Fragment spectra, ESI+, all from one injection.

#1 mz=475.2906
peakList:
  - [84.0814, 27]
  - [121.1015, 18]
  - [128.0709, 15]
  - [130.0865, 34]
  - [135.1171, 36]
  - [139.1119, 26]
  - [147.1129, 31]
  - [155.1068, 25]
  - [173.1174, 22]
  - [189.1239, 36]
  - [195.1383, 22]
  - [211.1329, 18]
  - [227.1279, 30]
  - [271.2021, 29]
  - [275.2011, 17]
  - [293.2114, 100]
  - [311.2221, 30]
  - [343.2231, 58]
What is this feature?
Low-mass fragments fit 147.1129 C6H15N2O2+, 135.1171 C10H15+, 121.1015 C9H13+, 84.0814 C5H10N+. No confident formula. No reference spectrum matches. RT = 10.1 min

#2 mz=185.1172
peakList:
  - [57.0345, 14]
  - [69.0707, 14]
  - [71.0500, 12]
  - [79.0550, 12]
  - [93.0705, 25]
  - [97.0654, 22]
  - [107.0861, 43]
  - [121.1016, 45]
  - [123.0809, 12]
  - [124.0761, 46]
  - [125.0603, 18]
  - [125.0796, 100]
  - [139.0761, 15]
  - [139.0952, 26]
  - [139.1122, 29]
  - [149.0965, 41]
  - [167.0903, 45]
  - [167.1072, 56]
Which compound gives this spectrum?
Ion C10H17O3+, likely [M+H]+ of C10H16O3; structure open. (p = 0.79). RT = 10.1 min.
Peak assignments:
  57.0345: C3H5O+ (C7H12O2 lost)
  69.0707: C5H9+ (C5H8O3 lost)
  71.0500: C4H7O+ (C6H10O2 lost)
  79.0550: C6H7+ (C4H10O3 lost)
  93.0705: C7H9+ (C3H8O3 lost)
  97.0654: C6H9O+ (C4H8O2 lost)
  107.0861: C8H11+ (C2H6O3 lost)
  121.1016: C9H13+ (CH2O2 + H2O lost)
  123.0809: C8H11O+ (C2H6O2 lost)
  125.0603: C7H9O2+ (C3H8O lost)
  139.0761: C8H11O2+ (C2H6O lost)
  139.1122: C9H15O+ (CH2O2 lost)
  149.0965: C10H13O+ (2 H2O lost)
  167.1072: C10H15O2+ (H2O lost)

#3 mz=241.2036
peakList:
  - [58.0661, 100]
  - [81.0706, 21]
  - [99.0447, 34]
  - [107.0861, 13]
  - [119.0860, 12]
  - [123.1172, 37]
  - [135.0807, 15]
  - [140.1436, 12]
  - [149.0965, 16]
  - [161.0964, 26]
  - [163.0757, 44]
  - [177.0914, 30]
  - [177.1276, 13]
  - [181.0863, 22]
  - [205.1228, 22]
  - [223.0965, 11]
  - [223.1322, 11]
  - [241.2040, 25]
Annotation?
Low-mass fragments fit 140.1436 C9H18N+, 58.0661 C3H8N+. No confident formula. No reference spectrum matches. RT = 10.1 min

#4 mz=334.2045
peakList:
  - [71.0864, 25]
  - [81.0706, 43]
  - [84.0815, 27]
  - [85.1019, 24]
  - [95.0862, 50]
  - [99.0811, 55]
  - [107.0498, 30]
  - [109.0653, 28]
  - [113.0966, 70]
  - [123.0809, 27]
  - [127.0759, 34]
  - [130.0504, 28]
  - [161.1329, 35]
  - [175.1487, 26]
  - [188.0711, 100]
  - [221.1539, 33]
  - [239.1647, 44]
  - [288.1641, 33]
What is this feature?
Tentative composition C19H28NO4+. (p = 0.74). RT = 10.1 min.
Peak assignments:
  71.0864: C5H11+
  81.0706: C6H9+
  84.0815: C5H10N+
  85.1019: C6H13+
  95.0862: C7H11+
  99.0811: C6H11O+
  107.0498: C7H7O+
  109.0653: C7H9O+
  113.0966: C7H13O+
  123.0809: C8H11O+
  127.0759: C7H11O2+
  130.0504: C5H8NO3+
  161.1329: C12H17+ (C7H11NO4 lost)
  175.1487: C13H19+ (C6H9NO4 lost)
  188.0711: C11H10NO2+ (C8H18O2 lost)
  221.1539: C14H21O2+ (C5H7NO2 lost)
  239.1647: C14H23O3+ (C5H5NO lost)

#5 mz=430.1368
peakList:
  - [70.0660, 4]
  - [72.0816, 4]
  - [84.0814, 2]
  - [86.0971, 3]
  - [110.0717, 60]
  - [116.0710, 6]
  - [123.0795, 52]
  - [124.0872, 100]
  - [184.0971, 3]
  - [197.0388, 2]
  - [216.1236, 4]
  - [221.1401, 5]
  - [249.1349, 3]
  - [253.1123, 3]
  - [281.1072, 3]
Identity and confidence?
Low-mass fragments fit 124.0872 C6H10N3+, 116.0710 C5H10NO2+, 110.0717 C5H8N3+. No confident formula. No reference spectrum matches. RT = 10.1 min

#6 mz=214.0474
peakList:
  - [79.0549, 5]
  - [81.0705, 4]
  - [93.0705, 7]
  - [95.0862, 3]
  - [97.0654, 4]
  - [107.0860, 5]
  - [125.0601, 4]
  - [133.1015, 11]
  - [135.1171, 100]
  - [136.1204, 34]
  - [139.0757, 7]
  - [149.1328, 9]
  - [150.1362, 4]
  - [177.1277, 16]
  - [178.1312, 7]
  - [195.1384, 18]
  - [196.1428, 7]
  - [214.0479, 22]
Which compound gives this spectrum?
Composition C10H9NNaO3+; not identified further. Another ion of the same compound would help confirm this. Some main peaks are unassigned, so the spectrum may be mixed. RT = 10.1 min

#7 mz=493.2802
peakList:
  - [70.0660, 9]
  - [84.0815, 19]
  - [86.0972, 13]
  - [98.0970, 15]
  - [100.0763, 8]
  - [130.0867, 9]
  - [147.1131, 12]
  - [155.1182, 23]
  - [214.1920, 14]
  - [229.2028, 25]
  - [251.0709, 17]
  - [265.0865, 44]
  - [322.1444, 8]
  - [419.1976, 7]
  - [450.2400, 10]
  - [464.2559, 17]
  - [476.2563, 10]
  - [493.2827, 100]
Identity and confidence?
[M+H]+ of C28H36N4O4; a weak lead is O=C1C2c3cc(ccc3OC2c2ccc(O)cc2)C2CC(O)=NCCCN1CCCCNCCCN2 or something close to it. (p = 0.51). RT = 10.1 min.
Peak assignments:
  70.0660: C4H8N+
  84.0815: C5H10N+
  86.0972: C5H12N+
  98.0970: C6H12N+
  100.0763: C5H10NO+
  130.0867: C6H12NO2+
  147.1131: C6H15N2O2+
  155.1182: C8H15N2O+
  214.1920: C11H24N3O+
  229.2028: C11H25N4O+
  251.0709: C16H11O3+
  265.0865: C17H13O3+
  322.1444: C20H20NO3+ (C8H17N3O lost)
  419.1976: C25H27N2O4+ (C3H10N2 lost)
  450.2400: C26H32N3O4+ (C2H5N lost)
  464.2559: C27H34N3O4+ (CH3N lost)
  476.2563: C28H34N3O4+ (NH3 lost)
  493.2827: C28H37N4O4+ (precursor)
Candidates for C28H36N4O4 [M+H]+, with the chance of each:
  O=C1C2c3cc(ccc3OC2c2ccc(O)cc2)C2CC(O)=NCCCN1CCCCNCCCN2 (0.35)
  O=C1CC2NCCCNCCCCN(CCCN1)C(=O)C=Cc1ccc(O)c(c1)Oc1ccc2cc1 (0.12)
  O=C1CC2NCCCNCCCCN(CCCN1)C(=O)C1c3c(cccc32)OC1c1ccc(O)cc1 (0.11)
  O=C1CC2NCCCCNCCCN(CCCN1)C(=O)C1c3cc2ccc3OC1c1ccc(O)cc1 (0.06)
  none of these (0.36)

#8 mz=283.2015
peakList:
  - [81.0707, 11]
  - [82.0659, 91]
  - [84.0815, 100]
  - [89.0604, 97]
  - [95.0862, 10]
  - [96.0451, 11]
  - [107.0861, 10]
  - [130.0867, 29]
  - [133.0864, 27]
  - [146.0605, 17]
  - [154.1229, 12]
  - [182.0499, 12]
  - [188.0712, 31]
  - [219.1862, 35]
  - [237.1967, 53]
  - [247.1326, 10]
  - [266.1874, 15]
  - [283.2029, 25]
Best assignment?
Tentative composition C15H27N2O3+. A better scan would help confirm this. (p = 0.83). RT = 10.1 min.
Peak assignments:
  81.0707: C6H9+
  82.0659: C5H8N+
  84.0815: C5H10N+ (C10H17NO3 lost)
  95.0862: C7H11+ (C8H16N2O3 lost)
  96.0451: C5H6NO+ (C10H21NO2 lost)
  107.0861: C8H11+ (C7H16N2O3 lost)
  130.0867: C6H12NO2+ (C9H15NO lost)
  146.0605: C9H8NO+ (C6H19NO2 lost)
  154.1229: C9H16NO+ (C6H11NO2 lost)
  219.1862: C14H23N2+ (CH2O2 + H2O lost)
  237.1967: C14H25N2O+ (CH2O2 lost)
  283.2029: C15H27N2O3+ (precursor)

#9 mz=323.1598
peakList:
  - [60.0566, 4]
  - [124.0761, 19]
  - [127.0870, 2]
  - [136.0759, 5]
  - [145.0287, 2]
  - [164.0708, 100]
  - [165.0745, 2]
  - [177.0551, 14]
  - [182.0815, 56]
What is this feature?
Tentative composition C16H23N2O5+. (p = 0.51). RT = 10.1 min.
Peak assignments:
  124.0761: C7H10NO+ (C9H13NO4 lost)
  136.0759: C8H10NO+ (C8H13NO4 lost)
  164.0708: C9H10NO2+ (C7H13NO3 lost)
  177.0551: C10H9O3+ (C6H14N2O2 lost)
  182.0815: C9H12NO3+ (C7H11NO2 lost)

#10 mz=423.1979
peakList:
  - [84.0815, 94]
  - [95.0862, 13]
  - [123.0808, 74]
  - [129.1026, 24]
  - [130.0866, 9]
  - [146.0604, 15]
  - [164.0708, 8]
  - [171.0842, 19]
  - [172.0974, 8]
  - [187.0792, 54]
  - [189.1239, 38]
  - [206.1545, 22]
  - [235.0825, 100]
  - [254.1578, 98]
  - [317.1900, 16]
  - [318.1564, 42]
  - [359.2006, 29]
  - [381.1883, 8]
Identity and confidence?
Ion C18H35N2O5S2+, likely [M+H]+ of C18H34N2O5S2; structure open. (p = 0.79). RT = 10.1 min.
Peak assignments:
  84.0815: C5H10N+
  95.0862: C7H11+
  123.0808: C8H11O+
  129.1026: C6H13N2O+
  130.0866: C6H12NO2+
  146.0604: C9H8NO+
  164.0708: C9H10NO2+
  171.0842: C9H15OS+
  172.0974: C8H14NO3+
  187.0792: C9H15O2S+
  189.1239: C8H17N2O3+
  206.1545: C13H20NO+
  235.0825: C10H19O2S2+ (C8H16N2O3 lost)
  254.1578: C14H24NOS+ (C4H11NO4S lost)
  317.1900: C15H29N2O3S+ (C3H6O2S lost)
  318.1564: C15H28NO2S2+ (C3H7NO3 lost)
  359.2006: C17H31N2O4S+ (CH4OS lost)
  381.1883: C16H33N2O4S2+ (C2H2O lost)

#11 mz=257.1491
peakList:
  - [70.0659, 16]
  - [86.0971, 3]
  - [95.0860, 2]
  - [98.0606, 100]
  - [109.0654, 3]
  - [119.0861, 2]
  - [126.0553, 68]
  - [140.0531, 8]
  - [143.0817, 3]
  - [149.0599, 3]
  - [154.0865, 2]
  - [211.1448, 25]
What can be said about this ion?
Ion C12H21N2O4+, likely [M+H]+ of C12H20N2O4; structure open. (p = 0.89). RT = 10.1 min.
Peak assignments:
  70.0659: C4H8N+ (C8H13NO4 lost)
  98.0606: C5H8NO+ (C7H13NO3 lost)
  126.0553: C6H8NO2+ (C6H13NO2 lost)
  211.1448: C11H19N2O2+ (CH2O2 lost)
Candidates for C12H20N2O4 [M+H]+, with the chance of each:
  CCC(C)C(NC(=O)CN1CCCC1=O)C(=O)O (0.16)
  CCC(C)C(NC(=O)C1CCCN1C=O)C(=O)O (in silico) (0.12)
  none of these (0.72)

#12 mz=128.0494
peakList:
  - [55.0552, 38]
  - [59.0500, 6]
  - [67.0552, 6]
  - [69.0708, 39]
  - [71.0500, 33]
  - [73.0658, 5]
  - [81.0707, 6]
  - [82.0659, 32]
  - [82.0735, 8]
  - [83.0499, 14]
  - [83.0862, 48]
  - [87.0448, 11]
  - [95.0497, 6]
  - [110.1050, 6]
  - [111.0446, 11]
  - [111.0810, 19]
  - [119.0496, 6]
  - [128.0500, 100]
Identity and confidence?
Tentative composition C9H6N+. The call may need more than this one scan. Some main peaks are unassigned, so the spectrum may be mixed. RT = 10.1 min

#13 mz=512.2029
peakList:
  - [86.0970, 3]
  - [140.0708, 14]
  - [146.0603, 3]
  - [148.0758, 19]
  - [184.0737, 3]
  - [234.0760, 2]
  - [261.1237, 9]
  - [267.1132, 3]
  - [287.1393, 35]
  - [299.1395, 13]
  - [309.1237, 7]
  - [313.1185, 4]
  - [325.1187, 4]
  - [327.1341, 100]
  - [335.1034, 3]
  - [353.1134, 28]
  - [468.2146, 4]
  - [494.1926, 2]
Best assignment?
Tentative composition C26H30N3O8+. (p = 0.75). RT = 10.1 min.
Peak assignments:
  140.0708: C7H10NO2+
  148.0758: C9H10NO+
  261.1237: C14H17N2O3+
  287.1393: C16H19N2O3+
  299.1395: C17H19N2O3+
  309.1237: C18H17N2O3+
  327.1341: C18H19N2O4+ (C8H11NO4 lost)
  353.1134: C19H17N2O5+ (C7H13NO3 lost)
  468.2146: C25H30N3O6+ (CO2 lost)

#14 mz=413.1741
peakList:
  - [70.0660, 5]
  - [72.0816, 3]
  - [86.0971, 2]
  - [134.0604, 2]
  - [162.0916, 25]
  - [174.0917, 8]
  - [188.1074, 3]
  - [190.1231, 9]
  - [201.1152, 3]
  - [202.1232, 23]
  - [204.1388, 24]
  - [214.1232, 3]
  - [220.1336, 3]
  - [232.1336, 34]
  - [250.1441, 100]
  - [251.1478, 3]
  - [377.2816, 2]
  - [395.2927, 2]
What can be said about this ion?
Low-mass fragments fit 70.0660 C4H8N+. Tentative formulas, best first: C19H29N2O6S+ 0.38; C22H26ClN4O2+ 0.11. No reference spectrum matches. RT = 10.2 min

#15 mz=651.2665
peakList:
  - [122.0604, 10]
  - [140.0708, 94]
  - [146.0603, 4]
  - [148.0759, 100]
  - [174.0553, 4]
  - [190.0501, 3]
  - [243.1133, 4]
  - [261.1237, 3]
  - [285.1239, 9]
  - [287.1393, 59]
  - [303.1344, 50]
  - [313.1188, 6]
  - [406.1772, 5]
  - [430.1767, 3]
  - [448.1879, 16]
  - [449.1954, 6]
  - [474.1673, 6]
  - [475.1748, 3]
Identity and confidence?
Ion C33H39N4O10+, likely [M+H]+ of C33H38N4O10; structure open. (p = 0.81). RT = 10.2 min.
Peak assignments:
  122.0604: C7H8NO+
  140.0708: C7H10NO2+
  148.0759: C9H10NO+
  174.0553: C10H8NO2+
  285.1239: C16H17N2O3+
  287.1393: C16H19N2O3+
  303.1344: C16H19N2O4+
  313.1188: C17H17N2O4+
  406.1772: C23H24N3O4+
  448.1879: C25H26N3O5+
  449.1954: C22H29N2O8+
  474.1673: C26H24N3O6+ (C7H15NO4 lost)

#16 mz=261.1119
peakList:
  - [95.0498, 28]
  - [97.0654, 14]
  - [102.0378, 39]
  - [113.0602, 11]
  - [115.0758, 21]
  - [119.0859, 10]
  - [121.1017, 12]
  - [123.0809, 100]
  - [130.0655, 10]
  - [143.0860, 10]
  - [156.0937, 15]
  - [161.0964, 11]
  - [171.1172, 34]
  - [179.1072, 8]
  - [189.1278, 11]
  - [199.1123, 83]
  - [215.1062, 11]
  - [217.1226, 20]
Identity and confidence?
Neutral losses: CO2 to 217.1226, CH2O2 to 215.1062. Low-mass fragments fit 171.1172 C13H15+, 143.0860 C11H11+, 130.0655 C9H8N+, 123.0809 C8H11O+, 121.1017 C9H13+, 119.0859 C9H11+, 115.0758 C6H11O2+, 113.0602 C6H9O2+, 97.0654 C6H9O+, 95.0498 C6H7O+. No confident formula. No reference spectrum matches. RT = 10.2 min

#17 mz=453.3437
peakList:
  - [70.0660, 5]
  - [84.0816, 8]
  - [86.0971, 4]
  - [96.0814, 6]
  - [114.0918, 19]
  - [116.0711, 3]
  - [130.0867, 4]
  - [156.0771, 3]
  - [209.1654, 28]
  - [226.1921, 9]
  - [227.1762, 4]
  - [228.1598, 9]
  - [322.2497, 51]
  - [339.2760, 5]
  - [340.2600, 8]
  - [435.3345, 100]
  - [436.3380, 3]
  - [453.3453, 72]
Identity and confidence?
[M+H]+ of C24H44N4O4; a weak lead is O=C1CCCCCNC(=O)CCCCCNC(=O)CCCCCNC(=O)CCCCCN1 or something close to it. (p = 0.51). RT = 10.2 min.
Peak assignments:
  70.0660: C4H8N+
  84.0816: C5H10N+
  86.0971: C5H12N+
  96.0814: C6H10N+
  114.0918: C6H12NO+
  209.1654: C12H21N2O+
  226.1921: C12H24N3O+
  227.1762: C12H23N2O2+
  228.1598: C12H22NO3+
  322.2497: C18H32N3O2+ (C6H13NO2 lost)
  339.2760: C18H35N4O2+ (C6H10O2 lost)
  340.2600: C18H34N3O3+ (C6H11NO lost)
  435.3345: C24H43N4O3+ (H2O lost)
  453.3453: C24H45N4O4+ (precursor)
Candidates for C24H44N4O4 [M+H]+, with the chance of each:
  O=C1CCCCCNC(=O)CCCCCNC(=O)CCCCCNC(=O)CCCCCN1 (0.40)
  none of these (0.60)

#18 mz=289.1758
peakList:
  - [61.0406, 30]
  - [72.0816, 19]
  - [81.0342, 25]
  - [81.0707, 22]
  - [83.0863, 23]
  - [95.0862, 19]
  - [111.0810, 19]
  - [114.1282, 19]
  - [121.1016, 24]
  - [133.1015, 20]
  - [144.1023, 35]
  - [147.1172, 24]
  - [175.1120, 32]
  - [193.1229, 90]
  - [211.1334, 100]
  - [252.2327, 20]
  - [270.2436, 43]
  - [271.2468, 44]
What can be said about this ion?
Ion C13H25N2O5+, likely [M+H]+ of C13H24N2O5; structure open. A better scan would help confirm this. (p = 0.79). RT = 10.2 min.
Peak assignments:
  72.0816: C4H10N+
  81.0342: C5H5O+
  81.0707: C6H9+
  83.0863: C6H11+
  95.0862: C7H11+ (C6H14N2O5 lost)
  111.0810: C7H11O+ (C6H14N2O4 lost)
  114.1282: C7H16N+ (C6H9NO5 lost)
  121.1016: C9H13+ (C4H12N2O5 lost)
  133.1015: C10H13+ (C3H12N2O5 lost)
  144.1023: C7H14NO2+ (C6H11NO3 lost)
  147.1172: C11H15+ (C2H10N2O5 lost)
  175.1120: C12H15O+ (CH10N2O4 lost)
  193.1229: C12H17O2+ (CH8N2O3 lost)
  211.1334: C12H19O3+ (CH6N2O2 lost)

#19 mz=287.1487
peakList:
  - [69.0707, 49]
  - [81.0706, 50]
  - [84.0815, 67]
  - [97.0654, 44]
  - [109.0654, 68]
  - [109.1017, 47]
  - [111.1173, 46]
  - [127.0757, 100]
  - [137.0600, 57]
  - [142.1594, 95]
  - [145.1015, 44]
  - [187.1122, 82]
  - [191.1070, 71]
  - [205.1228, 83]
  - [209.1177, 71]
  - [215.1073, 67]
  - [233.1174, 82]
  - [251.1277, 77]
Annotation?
Neutral losses: 2 H2O to 251.1277, 3 H2O to 233.1174, C6H8O6 to 111.1173. Low-mass fragments fit 111.1173 C8H15+, 109.1017 C8H13+, 109.0654 C7H9O+, 97.0654 C6H9O+, 84.0815 C5H10N+, 81.0706 C6H9+, 69.0707 C5H9+. No confident formula. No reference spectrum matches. RT = 10.2 min

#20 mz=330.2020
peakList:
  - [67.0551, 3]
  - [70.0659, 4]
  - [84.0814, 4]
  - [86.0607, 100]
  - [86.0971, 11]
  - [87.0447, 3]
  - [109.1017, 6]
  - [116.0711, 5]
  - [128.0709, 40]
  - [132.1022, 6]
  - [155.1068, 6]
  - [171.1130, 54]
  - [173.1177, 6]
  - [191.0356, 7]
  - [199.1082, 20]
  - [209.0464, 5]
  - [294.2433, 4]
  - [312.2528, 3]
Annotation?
Low-mass fragments fit 116.0711 C5H10NO2+, 109.1017 C8H13+, 86.0971 C5H12N+, 86.0607 C4H8NO+. Tentative formulas, best first: C15H28N3O5+ 0.14. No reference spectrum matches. RT = 10.2 min

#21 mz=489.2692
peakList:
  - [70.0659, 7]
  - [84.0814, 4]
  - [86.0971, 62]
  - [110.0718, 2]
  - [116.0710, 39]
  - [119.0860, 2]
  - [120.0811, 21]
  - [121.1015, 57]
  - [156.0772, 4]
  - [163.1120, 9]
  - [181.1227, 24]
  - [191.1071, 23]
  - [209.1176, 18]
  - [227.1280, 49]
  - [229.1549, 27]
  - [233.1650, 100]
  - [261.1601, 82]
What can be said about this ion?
Low-mass fragments fit 121.1015 C9H13+, 120.0811 C8H10N+, 116.0710 C5H10NO2+, 86.0971 C5H12N+, 70.0659 C4H8N+. No confident formula. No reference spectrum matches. RT = 10.2 min

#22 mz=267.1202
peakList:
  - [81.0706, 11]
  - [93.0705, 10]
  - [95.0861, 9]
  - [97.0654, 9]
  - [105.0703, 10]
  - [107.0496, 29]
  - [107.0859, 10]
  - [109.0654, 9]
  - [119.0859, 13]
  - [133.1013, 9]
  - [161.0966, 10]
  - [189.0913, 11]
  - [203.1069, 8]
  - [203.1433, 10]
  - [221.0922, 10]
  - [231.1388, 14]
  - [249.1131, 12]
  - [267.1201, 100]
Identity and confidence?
Low-mass fragments fit 109.0654 C7H9O+, 107.0859 C8H11+, 105.0703 C8H9+, 97.0654 C6H9O+, 95.0861 C7H11+, 93.0705 C7H9+, 81.0706 C6H9+. No confident formula. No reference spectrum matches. RT = 10.2 min

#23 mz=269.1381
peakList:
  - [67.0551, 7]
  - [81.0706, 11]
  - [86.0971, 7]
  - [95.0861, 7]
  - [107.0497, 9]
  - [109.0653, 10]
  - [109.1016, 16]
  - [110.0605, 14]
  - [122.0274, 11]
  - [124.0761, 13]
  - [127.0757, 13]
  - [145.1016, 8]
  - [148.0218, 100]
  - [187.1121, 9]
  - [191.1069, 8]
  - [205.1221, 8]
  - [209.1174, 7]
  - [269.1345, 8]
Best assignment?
Composition C14H21O5+; not identified further. A better scan would help confirm this. Some main peaks are unassigned, so the spectrum may be mixed. RT = 10.2 min

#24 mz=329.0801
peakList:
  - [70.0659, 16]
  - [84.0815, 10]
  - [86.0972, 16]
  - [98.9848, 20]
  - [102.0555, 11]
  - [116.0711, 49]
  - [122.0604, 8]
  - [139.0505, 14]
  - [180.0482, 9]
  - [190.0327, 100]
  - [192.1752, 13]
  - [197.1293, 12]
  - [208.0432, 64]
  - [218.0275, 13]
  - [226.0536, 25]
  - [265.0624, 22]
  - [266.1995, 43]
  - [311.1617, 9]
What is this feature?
Tentative formulas, best first: C13H17N2O6S+ 0.70. Top candidate: [M+H]+ of C13H16N2O6S. If C13H17N2O6S+: assigned ions: 226.0536 C10H12NO3S+, 218.0275 C11H8NO2S+, 208.0432 C10H10NO2S+, 197.1293 C10H17N2O2+, 190.0327 C10H8NOS+, 180.0482 C9H10NOS+, 139.0505 C6H7N2O2+, 122.0604 C7H8NO+, 116.0711 C5H10NO2+, 102.0555 C4H8NO2+, 86.0972 C5H12N+, 84.0815 C5H10N+, 70.0659 C4H8N+. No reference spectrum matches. RT = 10.2 min

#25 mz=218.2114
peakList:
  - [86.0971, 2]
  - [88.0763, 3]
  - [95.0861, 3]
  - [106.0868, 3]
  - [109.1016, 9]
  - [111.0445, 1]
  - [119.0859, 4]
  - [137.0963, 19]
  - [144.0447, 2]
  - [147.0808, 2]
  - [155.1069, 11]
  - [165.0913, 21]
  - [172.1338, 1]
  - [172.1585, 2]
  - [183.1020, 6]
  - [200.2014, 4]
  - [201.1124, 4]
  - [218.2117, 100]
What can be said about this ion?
Tentative composition C12H28NO2+. The call may need more than this one scan. RT = 10.2 min

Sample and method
Organism: Mus musculus
Instrument: Q-Exactive
Study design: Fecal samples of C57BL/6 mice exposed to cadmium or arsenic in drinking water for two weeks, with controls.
Run details: strain: C57BL/6; time: 2 weeks exposure; medium: drinking water; method: nanoLC Q-Exactive positive DDA; material: feces
Data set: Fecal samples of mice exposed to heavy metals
